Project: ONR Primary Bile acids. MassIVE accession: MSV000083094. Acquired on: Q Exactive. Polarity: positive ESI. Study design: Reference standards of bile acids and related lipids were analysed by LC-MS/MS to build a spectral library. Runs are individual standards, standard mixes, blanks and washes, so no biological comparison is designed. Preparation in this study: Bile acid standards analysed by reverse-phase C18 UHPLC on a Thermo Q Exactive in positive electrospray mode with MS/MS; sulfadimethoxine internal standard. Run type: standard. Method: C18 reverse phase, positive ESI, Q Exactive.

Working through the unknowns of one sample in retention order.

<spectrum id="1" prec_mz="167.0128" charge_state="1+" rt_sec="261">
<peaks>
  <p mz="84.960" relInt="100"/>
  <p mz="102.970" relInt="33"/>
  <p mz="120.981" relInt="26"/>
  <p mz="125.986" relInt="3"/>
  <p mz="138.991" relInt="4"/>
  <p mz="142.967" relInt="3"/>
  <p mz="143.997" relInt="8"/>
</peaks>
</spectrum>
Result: Reads as inorganic or metal-containing ion.

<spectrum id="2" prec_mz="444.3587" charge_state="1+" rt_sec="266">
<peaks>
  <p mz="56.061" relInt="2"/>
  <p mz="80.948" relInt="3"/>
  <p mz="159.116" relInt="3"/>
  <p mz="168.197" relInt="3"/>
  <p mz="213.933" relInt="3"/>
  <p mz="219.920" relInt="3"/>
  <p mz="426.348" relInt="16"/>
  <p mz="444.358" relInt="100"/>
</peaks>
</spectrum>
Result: Neutral losses: H2O to 426.348. Formula candidates: C27H46N3O2+ (39% of fragment height). If right, neutral C27H45N3O2, [M+H]+. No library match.

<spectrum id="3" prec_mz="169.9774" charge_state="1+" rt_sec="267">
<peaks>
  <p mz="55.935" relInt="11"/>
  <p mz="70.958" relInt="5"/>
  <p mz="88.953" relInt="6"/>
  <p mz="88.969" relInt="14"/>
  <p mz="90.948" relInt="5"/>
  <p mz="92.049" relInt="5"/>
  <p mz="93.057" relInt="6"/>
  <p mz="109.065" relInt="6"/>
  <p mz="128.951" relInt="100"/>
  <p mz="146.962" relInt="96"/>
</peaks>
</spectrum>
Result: Reads as inorganic or metal-containing ion.

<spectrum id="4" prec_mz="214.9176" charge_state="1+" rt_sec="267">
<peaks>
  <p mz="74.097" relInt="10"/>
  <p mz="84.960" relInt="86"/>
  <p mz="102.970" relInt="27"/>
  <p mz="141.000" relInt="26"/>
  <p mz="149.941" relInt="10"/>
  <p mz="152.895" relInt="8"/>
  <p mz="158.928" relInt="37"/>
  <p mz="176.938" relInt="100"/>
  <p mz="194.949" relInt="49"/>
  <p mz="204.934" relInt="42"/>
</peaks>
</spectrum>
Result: Reads as inorganic or metal-containing ion.

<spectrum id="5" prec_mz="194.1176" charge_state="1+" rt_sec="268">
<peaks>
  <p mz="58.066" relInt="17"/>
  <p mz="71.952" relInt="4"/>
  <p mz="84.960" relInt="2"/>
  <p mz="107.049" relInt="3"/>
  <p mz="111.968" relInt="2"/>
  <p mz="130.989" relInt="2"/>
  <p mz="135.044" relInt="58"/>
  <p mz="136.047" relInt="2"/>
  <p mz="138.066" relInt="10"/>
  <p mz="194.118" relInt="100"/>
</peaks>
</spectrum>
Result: Neutral losses: C3H9N to 135.044. Assigned ions: 135.044 C8H7O2+, 58.066 C3H8N+. [M]+ of C11H16NO2; best candidate, uncertain: (4-carboxyphenyl)methyl-trimethylazanium, C[N+](C)(C)Cc1ccc(C(=O)O)cc1.
Structure candidates for C11H16NO2 [M]+, most likely first: (4-carboxyphenyl)methyl-trimethylazanium, C[N+](C)(C)Cc1ccc(C(=O)O)cc1 (0.57); (3-carboxyphenyl)methyl-trimethylazanium, C[N+](C)(C)Cc1cccc(C(=O)O)c1 (0.06); not listed (0.37)

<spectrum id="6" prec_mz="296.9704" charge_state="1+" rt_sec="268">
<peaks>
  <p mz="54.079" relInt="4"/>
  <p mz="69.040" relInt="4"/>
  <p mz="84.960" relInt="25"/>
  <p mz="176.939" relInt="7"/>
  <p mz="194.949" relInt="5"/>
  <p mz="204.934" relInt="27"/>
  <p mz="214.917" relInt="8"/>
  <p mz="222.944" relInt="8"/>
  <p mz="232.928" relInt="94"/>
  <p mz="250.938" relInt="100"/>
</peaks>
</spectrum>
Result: Reads as inorganic or metal-containing ion.

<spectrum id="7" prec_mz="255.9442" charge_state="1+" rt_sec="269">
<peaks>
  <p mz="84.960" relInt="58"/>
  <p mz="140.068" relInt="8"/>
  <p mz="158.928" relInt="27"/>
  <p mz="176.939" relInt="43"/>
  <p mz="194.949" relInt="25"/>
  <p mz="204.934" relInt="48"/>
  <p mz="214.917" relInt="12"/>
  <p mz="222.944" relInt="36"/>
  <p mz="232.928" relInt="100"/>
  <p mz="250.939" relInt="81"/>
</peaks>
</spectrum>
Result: Reads as inorganic or metal-containing ion.

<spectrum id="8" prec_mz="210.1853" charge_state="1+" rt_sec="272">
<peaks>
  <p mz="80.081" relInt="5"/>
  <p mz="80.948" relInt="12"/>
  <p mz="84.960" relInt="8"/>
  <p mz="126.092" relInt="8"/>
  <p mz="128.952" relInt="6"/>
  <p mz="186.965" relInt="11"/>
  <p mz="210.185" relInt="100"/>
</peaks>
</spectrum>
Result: Tentative composition C13H24NO+. This ion alone may not settle the call.

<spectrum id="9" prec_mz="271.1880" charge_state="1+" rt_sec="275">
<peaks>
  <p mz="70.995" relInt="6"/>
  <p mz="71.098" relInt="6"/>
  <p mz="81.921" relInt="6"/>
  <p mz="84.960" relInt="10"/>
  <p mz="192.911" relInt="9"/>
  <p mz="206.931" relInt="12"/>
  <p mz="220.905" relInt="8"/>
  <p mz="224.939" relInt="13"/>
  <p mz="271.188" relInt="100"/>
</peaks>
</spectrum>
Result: Reads as inorganic or metal-containing ion.

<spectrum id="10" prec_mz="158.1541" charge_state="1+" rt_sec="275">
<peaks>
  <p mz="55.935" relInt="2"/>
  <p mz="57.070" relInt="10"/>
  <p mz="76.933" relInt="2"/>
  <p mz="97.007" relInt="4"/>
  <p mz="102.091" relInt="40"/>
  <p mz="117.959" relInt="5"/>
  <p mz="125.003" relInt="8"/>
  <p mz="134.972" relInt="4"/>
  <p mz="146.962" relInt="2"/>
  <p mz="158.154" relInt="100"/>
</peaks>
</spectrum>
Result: Neutral losses: C4H8 to 102.091. Ion C9H20NO+, likely [M+H]+ of C9H19NO; structure open.

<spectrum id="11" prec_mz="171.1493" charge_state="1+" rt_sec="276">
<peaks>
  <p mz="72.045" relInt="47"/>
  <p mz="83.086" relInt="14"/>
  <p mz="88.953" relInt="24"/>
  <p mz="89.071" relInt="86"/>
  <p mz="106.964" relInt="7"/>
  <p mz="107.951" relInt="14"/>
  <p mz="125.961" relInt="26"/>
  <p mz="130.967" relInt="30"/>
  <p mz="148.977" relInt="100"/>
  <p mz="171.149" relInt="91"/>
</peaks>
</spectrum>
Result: Fragments: 89.071 C3H9N2O+, 83.086 C6H11+, 72.045 C3H6NO+. Tentative composition C9H19N2O+.

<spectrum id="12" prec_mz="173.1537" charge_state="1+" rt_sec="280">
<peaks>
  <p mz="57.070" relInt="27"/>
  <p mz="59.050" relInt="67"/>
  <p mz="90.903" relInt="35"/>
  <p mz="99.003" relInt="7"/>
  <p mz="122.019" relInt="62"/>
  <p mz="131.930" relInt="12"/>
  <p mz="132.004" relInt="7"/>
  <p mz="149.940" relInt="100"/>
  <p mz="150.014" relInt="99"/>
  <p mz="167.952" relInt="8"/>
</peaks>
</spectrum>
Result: Peaks explained: 59.050 C3H7O+, 57.070 C4H9+. Composition C10H21O2+; not identified further. Some main peaks are unassigned, so the spectrum may be mixed.

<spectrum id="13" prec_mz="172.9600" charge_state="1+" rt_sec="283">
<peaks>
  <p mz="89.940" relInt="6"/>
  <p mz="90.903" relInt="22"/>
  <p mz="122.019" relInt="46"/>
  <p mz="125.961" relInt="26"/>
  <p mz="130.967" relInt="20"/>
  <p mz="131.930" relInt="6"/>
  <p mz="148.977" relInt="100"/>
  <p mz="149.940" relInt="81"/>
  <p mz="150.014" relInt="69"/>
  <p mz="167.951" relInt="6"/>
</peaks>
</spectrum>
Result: Reads as inorganic or metal-containing ion.

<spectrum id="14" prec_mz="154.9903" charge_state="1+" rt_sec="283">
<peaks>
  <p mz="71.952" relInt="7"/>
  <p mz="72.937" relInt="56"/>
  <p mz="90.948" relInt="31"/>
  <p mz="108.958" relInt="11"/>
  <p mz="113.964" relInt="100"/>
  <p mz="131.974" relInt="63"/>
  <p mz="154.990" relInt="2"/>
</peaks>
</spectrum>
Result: Reads as inorganic or metal-containing ion.

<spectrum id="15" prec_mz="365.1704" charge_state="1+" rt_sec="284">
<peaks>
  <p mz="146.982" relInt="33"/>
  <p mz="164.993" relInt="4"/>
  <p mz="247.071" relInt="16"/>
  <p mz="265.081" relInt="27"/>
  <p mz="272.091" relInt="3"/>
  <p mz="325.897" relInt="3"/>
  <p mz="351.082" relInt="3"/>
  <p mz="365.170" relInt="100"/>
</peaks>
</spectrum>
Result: Likely bis(2-butoxyethyl) 2-hydroxyethyl phosphate, CCCCOCCOP(=O)(OCCO)OCCOCCCC (C14H31O7P, [M+Na]+). Likely class: Organic phosphoric acids and derivatives.
Structure candidates for C14H31O7P [M+Na]+, most likely first: bis(2-butoxyethyl) 2-hydroxyethyl phosphate, CCCCOCCOP(=O)(OCCO)OCCOCCCC (0.73); not listed (0.27)

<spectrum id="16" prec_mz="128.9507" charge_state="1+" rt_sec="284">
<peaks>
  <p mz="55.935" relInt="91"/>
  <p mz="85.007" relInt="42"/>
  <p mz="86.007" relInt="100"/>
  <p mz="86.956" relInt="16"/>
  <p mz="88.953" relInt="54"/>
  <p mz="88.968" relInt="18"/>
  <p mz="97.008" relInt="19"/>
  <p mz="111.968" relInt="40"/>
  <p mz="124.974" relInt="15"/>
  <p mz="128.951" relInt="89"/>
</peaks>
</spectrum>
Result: Reads as inorganic or metal-containing ion.

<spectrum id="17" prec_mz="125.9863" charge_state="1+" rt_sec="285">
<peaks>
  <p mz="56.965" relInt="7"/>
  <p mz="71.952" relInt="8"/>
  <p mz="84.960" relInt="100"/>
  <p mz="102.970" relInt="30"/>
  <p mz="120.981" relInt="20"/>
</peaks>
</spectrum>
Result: Probably not a sample metabolite as such: calcium adduct ion, CaC3H4NO2+.

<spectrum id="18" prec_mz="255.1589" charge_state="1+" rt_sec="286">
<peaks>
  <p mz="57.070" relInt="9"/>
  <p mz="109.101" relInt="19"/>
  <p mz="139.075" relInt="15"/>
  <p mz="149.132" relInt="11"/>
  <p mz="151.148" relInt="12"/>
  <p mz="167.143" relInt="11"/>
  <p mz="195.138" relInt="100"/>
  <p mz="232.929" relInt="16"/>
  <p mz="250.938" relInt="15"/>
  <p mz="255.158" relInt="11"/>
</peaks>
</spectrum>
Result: Neutral losses: C2H4O2 to 195.138, C6H10O4 to 109.101. Fragment formulas: 195.138 C12H19O2+, 151.148 C11H19+, 139.075 C8H11O2+, 109.101 C8H13+. Ion C14H23O4+, likely [M+H]+ of C14H22O4; structure open.

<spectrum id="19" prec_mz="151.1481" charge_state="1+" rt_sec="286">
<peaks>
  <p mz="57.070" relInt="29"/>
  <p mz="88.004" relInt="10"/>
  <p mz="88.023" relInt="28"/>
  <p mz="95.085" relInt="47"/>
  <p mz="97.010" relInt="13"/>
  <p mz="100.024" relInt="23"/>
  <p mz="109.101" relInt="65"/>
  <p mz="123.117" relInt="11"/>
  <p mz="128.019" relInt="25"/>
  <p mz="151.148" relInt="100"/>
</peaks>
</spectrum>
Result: Neutral losses: C2H4 to 123.117, C3H6 to 109.101, C4H8 to 95.085. Tentative composition C11H19+. The call may need more than this one scan.

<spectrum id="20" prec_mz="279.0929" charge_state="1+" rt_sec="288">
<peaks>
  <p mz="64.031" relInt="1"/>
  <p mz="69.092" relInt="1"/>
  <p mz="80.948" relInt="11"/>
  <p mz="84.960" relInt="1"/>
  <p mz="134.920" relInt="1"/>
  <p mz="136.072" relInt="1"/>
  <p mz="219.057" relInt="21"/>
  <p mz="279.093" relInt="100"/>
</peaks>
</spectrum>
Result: Tentative composition C18H16OP+. This scan alone may not settle the call.

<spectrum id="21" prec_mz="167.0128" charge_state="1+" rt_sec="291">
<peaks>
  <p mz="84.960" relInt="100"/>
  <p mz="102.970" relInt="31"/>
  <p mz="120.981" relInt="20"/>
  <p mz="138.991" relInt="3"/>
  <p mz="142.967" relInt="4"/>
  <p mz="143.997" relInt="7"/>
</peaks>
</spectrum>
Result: Reads as inorganic or metal-containing ion.

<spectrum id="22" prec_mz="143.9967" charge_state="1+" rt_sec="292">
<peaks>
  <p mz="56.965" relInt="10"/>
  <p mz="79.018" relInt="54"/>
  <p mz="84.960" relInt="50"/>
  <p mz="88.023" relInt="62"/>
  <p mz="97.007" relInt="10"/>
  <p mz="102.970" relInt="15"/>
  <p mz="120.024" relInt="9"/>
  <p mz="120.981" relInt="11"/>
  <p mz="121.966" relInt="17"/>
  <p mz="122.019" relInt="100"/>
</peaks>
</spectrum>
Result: No confident formula. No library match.

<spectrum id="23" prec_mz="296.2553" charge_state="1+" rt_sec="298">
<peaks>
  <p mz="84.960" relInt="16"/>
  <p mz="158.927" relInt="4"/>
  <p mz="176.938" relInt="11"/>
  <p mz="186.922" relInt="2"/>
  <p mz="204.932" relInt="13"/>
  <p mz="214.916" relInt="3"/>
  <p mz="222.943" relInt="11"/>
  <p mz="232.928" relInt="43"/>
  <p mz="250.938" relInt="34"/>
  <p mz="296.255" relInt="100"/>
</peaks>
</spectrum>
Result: Reads as inorganic or metal-containing ion.

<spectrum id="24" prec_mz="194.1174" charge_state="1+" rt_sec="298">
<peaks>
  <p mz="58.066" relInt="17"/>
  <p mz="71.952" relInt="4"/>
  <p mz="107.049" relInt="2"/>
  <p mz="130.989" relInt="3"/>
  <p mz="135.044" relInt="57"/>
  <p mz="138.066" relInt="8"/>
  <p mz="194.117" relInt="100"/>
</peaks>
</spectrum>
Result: Neutral losses: C3H9N to 135.044. Assigned ions: 135.044 C8H7O2+, 58.066 C3H8N+. [M]+ of C11H16NO2; best candidate, uncertain: (4-carboxyphenyl)methyl-trimethylazanium, C[N+](C)(C)Cc1ccc(C(=O)O)cc1.
Structure candidates for C11H16NO2 [M]+, most likely first: (4-carboxyphenyl)methyl-trimethylazanium, C[N+](C)(C)Cc1ccc(C(=O)O)cc1 (0.57); (3-carboxyphenyl)methyl-trimethylazanium, C[N+](C)(C)Cc1cccc(C(=O)O)c1 (0.06); not listed (0.37)

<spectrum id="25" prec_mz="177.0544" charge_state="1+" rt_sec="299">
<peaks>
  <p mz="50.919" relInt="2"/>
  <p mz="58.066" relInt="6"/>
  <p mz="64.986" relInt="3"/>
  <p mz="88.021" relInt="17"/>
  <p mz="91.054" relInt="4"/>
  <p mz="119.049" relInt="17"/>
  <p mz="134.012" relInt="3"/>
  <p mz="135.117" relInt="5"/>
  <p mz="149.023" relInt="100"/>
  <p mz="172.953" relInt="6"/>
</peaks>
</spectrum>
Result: Neutral losses: C2H4 to 149.023. Likely Monoethyl phthalate, CCOC(=O)c1ccccc1C(=O)O (C10H10O4, [M+H-H2O]+).
Structure candidates for C10H10O4 [M+H-H2O]+, most likely first: Monoethyl phthalate, CCOC(=O)c1ccccc1C(=O)O (0.73); not listed (0.27)

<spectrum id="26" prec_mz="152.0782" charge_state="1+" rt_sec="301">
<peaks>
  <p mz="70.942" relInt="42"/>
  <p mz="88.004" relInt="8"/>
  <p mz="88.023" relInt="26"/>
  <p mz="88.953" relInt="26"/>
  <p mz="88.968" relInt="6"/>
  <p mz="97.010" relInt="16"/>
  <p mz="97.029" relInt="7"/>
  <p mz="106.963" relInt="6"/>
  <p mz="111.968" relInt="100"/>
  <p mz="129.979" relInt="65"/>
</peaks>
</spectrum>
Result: No confident formula. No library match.

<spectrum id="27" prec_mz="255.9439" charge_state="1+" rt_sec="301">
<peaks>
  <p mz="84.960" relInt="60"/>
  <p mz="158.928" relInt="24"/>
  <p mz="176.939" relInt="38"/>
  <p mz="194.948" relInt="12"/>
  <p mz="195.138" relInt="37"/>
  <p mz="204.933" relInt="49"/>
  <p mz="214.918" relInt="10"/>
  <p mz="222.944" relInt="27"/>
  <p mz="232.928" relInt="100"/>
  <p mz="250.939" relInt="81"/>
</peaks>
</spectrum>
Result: Reads as inorganic or metal-containing ion.

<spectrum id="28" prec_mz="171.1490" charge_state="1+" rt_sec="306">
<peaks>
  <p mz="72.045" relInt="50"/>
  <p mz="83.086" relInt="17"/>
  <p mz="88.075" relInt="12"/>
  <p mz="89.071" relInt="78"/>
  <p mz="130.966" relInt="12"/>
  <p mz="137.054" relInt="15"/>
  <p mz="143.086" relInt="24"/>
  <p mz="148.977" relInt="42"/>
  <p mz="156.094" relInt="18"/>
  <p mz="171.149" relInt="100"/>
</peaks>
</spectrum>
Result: Main product ions: 89.071 C3H9N2O+, 72.045 C3H6NO+. [M+H]+ of C9H18N2O; best candidate, uncertain: 3-Cyclohexyl-1,1-dimethylurea, CN(C)C(=O)NC1CCCCC1.
Structure candidates for C9H18N2O [M+H]+, most likely first: 3-Cyclohexyl-1,1-dimethylurea, CN(C)C(=O)NC1CCCCC1 (0.54); not listed (0.46)

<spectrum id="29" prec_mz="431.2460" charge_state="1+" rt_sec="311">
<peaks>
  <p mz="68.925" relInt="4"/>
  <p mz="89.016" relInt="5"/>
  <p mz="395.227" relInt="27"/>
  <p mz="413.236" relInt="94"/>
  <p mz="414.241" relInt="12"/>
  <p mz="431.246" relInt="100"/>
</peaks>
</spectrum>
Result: Neutral losses: H2O to 413.236. Formula candidates: C22H39O6S+ (66% of fragment height); C25H36ClN2O2+ (66% of fragment height). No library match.

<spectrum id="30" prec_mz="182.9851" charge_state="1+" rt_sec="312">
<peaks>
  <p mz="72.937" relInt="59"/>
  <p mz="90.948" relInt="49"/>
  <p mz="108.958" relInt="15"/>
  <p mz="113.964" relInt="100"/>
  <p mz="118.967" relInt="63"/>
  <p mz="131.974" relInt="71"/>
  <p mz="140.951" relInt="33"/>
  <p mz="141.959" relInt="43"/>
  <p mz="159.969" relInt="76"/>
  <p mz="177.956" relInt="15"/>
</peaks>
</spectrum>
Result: Reads as inorganic or metal-containing ion.
